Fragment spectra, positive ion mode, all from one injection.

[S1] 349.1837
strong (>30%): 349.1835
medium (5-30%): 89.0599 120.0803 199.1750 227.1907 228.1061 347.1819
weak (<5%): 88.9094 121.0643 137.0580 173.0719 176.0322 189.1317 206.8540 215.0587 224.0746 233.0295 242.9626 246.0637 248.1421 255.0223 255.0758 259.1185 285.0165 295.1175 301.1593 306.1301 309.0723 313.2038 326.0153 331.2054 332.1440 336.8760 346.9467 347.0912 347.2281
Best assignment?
By mass alone: 121.0643 C8H9O+, 120.0803 C8H10N+, 89.0599 C4H9O2+. It comes off at 39 s.

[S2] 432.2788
strong (>30%): 133.0850 [C6H13O3+] 415.2502 [C18H39O10+]
medium (5-30%): 89.0567 146.0625 158.9903 162.0613 165.1676 171.9931 173.1302 174.8957 177.1080 186.1107 [C9H16NO3+] 202.9700 213.0392 213.0832 221.1393 [C13H19NO2+•] 221.9493 231.1616 244.9382 249.1288 281.0089 281.0993 295.1246 301.2083 314.0377 320.0401 333.0075 355.1924 364.2824 373.1642 388.1456 402.9774 413.1522 416.2603 417.2614 432.2767 [precursor]
What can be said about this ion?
Ion formula probably C18H42NO10+. This scan alone may not settle the call. Confidence 0.79. It comes off at 45 s.

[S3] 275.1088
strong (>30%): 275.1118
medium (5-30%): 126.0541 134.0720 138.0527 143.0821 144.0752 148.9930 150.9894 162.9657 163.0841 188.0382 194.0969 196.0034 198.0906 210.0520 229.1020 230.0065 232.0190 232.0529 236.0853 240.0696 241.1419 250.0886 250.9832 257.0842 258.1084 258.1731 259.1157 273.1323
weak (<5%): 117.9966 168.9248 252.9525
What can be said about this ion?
Mass differences fit H2O + NH3 to 240.0696, CH2O2 to 229.1020. By mass alone: 126.0541 C6H8NO2+. It comes off at 72 s.

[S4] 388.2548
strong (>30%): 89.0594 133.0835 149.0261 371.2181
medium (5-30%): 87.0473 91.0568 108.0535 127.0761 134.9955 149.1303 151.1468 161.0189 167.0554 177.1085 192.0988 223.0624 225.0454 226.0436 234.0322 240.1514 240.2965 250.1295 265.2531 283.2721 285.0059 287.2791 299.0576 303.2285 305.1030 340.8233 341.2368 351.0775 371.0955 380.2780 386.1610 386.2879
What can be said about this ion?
Ion formula probably C16H38NO9+. This scan alone may not settle the call. Some main peaks are unassigned, so the spectrum may be mixed. It comes off at 44 s.

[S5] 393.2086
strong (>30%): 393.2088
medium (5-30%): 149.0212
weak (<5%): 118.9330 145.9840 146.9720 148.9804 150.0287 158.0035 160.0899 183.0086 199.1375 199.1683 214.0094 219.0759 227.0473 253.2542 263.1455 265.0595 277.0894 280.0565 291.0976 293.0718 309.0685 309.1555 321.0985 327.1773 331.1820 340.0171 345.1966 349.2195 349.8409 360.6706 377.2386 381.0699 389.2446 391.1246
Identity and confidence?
The ion is C16H34NaO9+. Another ion of the same compound would help confirm this. It comes off at 36 s.

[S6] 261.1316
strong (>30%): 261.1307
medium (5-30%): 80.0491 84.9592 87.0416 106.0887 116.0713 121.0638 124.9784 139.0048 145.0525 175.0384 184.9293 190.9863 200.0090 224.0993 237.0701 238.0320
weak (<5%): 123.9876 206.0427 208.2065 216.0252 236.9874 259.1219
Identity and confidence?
Ion formula probably C10H22NaO6+. Another ion of the same compound would help confirm this. It comes off at 57 s.

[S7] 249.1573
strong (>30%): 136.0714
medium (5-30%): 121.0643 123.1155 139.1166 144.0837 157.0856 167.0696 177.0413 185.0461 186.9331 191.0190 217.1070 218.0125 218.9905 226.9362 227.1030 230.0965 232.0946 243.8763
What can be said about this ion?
The ion is C12H22N2NaO2+. This scan alone may not settle the call. Some main peaks are unassigned, so the spectrum may be mixed. It comes off at 57 s.

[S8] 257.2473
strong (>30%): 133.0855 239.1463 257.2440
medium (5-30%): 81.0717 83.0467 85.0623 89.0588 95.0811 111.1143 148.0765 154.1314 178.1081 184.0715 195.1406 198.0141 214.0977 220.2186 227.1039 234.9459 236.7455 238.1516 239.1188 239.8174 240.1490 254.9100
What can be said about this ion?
Ion formula probably C16H33O2+. This scan alone may not settle the call. Some main peaks are unassigned, so the spectrum may be mixed. It comes off at 82 s.

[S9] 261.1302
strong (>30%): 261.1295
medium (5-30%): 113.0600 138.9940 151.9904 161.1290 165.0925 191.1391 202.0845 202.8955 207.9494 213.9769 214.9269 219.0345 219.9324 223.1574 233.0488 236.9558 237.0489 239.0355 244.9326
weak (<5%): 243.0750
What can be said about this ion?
Ion formula probably C10H22NaO6+. Another ion of the same compound would help confirm this. It comes off at 105 s.

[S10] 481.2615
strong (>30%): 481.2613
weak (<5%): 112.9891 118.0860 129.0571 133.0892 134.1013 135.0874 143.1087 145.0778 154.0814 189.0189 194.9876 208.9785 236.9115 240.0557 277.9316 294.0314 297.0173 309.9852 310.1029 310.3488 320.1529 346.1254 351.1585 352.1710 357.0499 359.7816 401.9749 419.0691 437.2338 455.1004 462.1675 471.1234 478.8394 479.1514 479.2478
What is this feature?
The ion is C20H42NaO11+. Another ion of the same compound would help confirm this. It comes off at 38 s.

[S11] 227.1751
strong (>30%): 114.0900 [C6H12NO+]
medium (5-30%): 107.0845 [C8H11+] 113.9649 114.1264 [C7H16N+] 114.9678 115.0831 125.0094 128.9486 158.0845 161.9720 163.9369 166.0867 168.9739 170.0491 191.0541 192.0268 208.1017 210.0498 210.0762 211.1679
weak (<5%): 153.9781 156.0674
Which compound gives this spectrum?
Ion formula probably C12H23N2O2+. Confidence 0.80. It comes off at 70 s.

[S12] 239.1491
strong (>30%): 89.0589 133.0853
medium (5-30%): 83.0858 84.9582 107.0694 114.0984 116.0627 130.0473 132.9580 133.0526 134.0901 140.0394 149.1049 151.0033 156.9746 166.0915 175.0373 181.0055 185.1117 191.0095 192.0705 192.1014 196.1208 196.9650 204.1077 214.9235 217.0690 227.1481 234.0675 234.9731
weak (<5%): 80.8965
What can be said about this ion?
By mass alone: 133.0853 C6H13O3+, 107.0694 C4H11O3+, 89.0589 C4H9O2+. It comes off at 79 s.

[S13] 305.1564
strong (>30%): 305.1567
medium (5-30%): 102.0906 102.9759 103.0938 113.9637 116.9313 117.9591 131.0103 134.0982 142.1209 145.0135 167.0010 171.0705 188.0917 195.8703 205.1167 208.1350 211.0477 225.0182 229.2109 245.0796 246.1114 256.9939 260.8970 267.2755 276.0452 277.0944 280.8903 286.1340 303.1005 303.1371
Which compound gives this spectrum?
Ion formula probably C12H26NaO7+. Another ion of the same compound would help confirm this. Some main peaks are unassigned, so the spectrum may be mixed. It comes off at 69 s.

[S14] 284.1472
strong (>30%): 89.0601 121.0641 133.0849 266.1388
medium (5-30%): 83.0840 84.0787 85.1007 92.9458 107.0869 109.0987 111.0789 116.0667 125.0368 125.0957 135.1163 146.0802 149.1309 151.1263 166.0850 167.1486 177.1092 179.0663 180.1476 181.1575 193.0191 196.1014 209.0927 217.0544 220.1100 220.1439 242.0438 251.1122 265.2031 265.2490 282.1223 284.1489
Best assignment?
By mass alone: 146.0802 C6H12NO3+, 135.1163 C10H15+, 125.0957 C8H13O+, 121.0641 C8H9O+, 85.1007 C6H13+. It comes off at 45 s.

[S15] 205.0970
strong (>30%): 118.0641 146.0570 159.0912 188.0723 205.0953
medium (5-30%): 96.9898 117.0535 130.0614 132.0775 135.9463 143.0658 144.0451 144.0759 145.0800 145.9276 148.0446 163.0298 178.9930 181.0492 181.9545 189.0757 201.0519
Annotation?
The ion is C11H13N2O2+. This scan alone may not settle the call. It comes off at 44 s.

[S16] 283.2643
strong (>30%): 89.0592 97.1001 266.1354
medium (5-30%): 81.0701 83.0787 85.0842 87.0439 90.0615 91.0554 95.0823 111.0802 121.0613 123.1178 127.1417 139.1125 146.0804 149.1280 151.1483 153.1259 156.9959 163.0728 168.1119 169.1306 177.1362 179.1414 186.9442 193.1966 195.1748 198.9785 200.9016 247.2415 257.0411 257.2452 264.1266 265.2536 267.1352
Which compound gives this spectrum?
Mass differences fit H2O to 265.2536, 2 H2O to 247.2415. By mass alone: 111.0802 C7H11O+, 89.0592 C4H9O2+, 87.0439 C4H7O2+, 81.0701 C6H9+. It comes off at 56 s.

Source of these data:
Species: Homo sapiens
Mass spectrometer: maXis
This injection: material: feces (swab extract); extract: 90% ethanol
Data set: AMG 500 09202016
